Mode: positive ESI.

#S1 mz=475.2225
86.0967 9 C5H12N+
104.0519 8 C4H10NS+
129.1017 7 C6H13N2O+
174.0598 11
185.0930 7 C8H13N2O3+
201.0700 13
219.0800 5
227.1019 4 C10H15N2O4+
229.1553 100 C11H21N2O3+
230.1576 17
247.0743 7
Call: Ion C20H35N4O7S+, likely [M+H]+ of C20H34N4O7S; structure open. Retention 3.8 min.
Ranked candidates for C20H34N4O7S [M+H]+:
CCC(C)C(NC(=O)C1CCCN1C(=O)C(CC(=O)O)NC(=O)C(N)CCSC)C(=O)O (in silico), p=4%
CSCCC(N)C(=O)NC(CC(=O)O)C(=O)N1CCCC1C(=O)NC(CC(C)C)C(=O)O (in silico), p=3%
CCC(C)C(NC(=O)C1CCCN1C(=O)C(CCSC)NC(=O)C(N)CC(=O)O)C(=O)O (in silico), p=3%
something else, p=90%

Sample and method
Species: Kyphosus sandwicensis
Instrument: maXis
Preparation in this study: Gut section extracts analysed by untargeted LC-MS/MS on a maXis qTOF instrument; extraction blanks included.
This injection: setting: farmed; material: gut (foregut or midgut); treatment: Sargassum diet
Title: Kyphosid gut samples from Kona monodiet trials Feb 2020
